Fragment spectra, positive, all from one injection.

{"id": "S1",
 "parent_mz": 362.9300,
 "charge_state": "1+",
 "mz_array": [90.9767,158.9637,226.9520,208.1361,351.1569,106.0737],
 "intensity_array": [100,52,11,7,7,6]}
Likely salt cluster ion: C2H9O10SNa6+. (p = 0.97). It comes off at 662 s.

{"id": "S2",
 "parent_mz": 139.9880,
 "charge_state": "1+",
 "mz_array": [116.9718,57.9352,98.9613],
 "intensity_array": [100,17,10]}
Reads as inorganic or metal-containing ion. This scan alone may not settle the call. (p = 0.78). It comes off at 678 s.

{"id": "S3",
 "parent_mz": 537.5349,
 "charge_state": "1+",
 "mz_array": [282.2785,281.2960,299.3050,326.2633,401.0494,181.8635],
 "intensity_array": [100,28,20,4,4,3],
 "assignment": ["C18H36NO+","C18H37N2+","C18H39N2O+","","",""]}
[M+H]+ of C34H68N2O2; probably N-[2-(hexadecanoylamino)ethyl]hexadecanamide, CCCCCCCCCCCCCCCC(=O)NCCNC(=O)CCCCCCCCCCCCCCC or a near isomer. Likely class: Fatty Acyls. (p = 0.73). It comes off at 680 s.
Ranked candidates for C34H68N2O2 [M+H]+: N-[2-(hexadecanoylamino)ethyl]hexadecanamide, CCCCCCCCCCCCCCCC(=O)NCCNC(=O)CCCCCCCCCCCCCCC: 0.73 | 2-hexyl-N-[2-(2-hexyldecanoylamino)ethyl]decanamide, CCCCCCCCC(CCCCCC)C(=O)NCCNC(=O)C(CCCCCC)CCCCCCCC: 0.04 | none of these: 0.23

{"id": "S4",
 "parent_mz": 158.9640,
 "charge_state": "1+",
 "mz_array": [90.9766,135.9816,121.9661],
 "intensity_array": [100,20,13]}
Reads as inorganic or metal-containing ion. (p = 0.80). It comes off at 686 s.

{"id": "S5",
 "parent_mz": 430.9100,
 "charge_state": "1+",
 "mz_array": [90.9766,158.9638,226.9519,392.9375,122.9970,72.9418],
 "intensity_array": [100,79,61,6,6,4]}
Reads as inorganic or metal-containing ion. (p = 0.80). It comes off at 701 s.

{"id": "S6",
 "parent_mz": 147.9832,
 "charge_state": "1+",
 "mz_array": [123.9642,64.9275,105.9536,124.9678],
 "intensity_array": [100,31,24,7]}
Reads as inorganic or metal-containing ion. (p = 0.80). It comes off at 707 s.

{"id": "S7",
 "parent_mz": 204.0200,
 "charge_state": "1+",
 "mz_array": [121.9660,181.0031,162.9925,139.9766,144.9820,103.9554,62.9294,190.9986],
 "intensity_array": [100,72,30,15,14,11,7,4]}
Reads as metal adduct ion. (p = 0.71). It comes off at 708 s.

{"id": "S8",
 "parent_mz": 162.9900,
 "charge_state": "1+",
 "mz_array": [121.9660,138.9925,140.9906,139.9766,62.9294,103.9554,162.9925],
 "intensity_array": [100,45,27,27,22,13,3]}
Reads as inorganic or metal-containing ion. (p = 0.80). It comes off at 708 s.

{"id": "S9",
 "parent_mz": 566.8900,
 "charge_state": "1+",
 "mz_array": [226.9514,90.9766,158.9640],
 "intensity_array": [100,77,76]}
Reads as inorganic or metal-containing ion. (p = 0.80). It comes off at 709 s.

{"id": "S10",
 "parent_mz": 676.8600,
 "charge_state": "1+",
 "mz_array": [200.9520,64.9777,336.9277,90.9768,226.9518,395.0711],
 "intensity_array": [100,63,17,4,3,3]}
Reads as inorganic or metal-containing ion. (p = 0.80). It comes off at 709 s.

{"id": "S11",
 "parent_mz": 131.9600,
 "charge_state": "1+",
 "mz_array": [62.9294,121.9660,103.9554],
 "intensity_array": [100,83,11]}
Reads as inorganic or metal-containing ion. (p = 0.80). It comes off at 709 s.

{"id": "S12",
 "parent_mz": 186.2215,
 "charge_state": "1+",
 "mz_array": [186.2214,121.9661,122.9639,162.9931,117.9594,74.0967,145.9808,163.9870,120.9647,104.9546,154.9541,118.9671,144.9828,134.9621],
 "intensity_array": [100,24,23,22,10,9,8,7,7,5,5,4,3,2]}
Ion formula probably C12H28N+. This scan alone may not settle the call. It comes off at 711 s.

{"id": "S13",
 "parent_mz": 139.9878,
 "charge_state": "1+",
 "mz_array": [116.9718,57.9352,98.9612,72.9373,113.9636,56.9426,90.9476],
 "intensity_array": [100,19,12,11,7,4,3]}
Reads as inorganic or metal-containing ion. (p = 0.80). It comes off at 711 s.

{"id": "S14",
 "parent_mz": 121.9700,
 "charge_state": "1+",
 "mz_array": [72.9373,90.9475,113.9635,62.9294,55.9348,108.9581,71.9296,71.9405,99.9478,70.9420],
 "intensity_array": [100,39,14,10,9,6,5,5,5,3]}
Reads as inorganic or metal-containing ion. (p = 0.80). It comes off at 711 s.

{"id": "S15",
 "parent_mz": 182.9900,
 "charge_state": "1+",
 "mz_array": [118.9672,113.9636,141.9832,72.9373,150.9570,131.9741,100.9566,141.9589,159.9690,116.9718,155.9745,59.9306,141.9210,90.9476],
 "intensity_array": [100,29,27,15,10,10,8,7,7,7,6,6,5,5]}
Reads as inorganic or metal-containing ion. (p = 0.80). It comes off at 712 s.

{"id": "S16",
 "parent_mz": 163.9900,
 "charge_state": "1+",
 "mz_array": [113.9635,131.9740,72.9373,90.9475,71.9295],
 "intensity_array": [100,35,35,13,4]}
Reads as inorganic or metal-containing ion. (p = 0.80). It comes off at 712 s.

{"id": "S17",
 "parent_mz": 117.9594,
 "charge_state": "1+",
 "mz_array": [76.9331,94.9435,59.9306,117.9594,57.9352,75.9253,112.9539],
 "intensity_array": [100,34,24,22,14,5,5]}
Reads as inorganic or metal-containing ion. (p = 0.80). It comes off at 712 s.

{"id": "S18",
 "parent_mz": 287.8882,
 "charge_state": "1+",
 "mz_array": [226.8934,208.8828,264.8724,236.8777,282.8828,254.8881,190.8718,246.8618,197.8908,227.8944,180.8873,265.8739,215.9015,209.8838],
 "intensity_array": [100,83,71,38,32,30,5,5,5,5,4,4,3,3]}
Reads as inorganic or metal-containing ion. (p = 0.80). It comes off at 712 s.

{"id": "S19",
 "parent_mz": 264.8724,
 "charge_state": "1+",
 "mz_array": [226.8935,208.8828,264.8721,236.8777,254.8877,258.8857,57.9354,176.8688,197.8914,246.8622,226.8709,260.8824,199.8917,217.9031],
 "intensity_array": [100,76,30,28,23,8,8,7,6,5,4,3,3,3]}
Reads as inorganic or metal-containing ion. (p = 0.80). It comes off at 712 s.

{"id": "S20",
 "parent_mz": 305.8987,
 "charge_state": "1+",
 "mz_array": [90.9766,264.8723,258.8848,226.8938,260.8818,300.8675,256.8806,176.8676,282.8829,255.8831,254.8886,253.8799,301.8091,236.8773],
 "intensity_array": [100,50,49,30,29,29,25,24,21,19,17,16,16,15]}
Reads as inorganic or metal-containing ion. (p = 0.80). It comes off at 712 s.

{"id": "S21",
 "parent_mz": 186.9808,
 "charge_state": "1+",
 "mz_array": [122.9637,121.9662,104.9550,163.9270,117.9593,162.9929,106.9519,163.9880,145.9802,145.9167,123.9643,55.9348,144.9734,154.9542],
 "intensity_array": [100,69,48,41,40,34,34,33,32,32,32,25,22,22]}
Reads as inorganic or metal-containing ion. (p = 0.80). It comes off at 712 s.

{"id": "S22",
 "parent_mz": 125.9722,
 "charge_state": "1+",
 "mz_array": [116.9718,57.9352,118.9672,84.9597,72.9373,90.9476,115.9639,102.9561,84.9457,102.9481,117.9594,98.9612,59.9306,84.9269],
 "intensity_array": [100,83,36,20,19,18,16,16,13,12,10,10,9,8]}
Reads as inorganic or metal-containing ion. (p = 0.80). It comes off at 713 s.

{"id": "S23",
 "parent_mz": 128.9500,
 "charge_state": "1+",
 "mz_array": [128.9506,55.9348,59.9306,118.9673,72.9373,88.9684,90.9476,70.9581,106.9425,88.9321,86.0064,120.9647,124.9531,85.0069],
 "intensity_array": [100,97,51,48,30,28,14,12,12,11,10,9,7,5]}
Reads as inorganic or metal-containing ion. (p = 0.80). It comes off at 713 s.

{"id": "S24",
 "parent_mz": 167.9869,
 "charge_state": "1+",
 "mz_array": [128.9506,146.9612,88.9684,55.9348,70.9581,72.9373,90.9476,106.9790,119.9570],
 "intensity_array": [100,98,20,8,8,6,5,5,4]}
Reads as inorganic or metal-containing ion. (p = 0.80). It comes off at 713 s.

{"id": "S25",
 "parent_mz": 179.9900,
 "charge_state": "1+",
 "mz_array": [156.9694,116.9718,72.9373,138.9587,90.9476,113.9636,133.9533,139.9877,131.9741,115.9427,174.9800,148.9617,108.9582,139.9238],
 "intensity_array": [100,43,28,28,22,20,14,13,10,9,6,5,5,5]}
Reads as inorganic or metal-containing ion. (p = 0.80). It comes off at 714 s.

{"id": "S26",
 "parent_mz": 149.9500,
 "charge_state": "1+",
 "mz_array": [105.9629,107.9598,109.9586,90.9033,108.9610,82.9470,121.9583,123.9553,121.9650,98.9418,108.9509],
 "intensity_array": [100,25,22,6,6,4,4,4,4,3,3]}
Reads as inorganic or metal-containing ion. (p = 0.80). It comes off at 714 s.

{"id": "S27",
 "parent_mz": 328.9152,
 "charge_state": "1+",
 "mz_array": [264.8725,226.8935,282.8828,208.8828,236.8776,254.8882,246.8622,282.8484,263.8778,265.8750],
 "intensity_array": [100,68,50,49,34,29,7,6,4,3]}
Reads as inorganic or metal-containing ion. (p = 0.80). It comes off at 714 s.

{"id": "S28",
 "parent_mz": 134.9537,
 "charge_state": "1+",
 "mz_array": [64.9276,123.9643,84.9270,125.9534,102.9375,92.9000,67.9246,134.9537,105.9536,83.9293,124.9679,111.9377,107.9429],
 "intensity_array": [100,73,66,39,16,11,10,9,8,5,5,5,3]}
Reads as inorganic or metal-containing ion. (p = 0.80). It comes off at 714 s.

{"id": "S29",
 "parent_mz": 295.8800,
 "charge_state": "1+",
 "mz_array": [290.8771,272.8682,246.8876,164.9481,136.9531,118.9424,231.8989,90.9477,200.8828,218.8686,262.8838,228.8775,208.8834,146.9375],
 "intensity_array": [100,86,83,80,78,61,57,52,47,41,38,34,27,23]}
Reads as inorganic or metal-containing ion. (p = 0.80). It comes off at 714 s.

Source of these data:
Mass spectrometer: Q Exactive
Run type: blank
Method: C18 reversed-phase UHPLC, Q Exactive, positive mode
Study: SEED - Rat Cecum
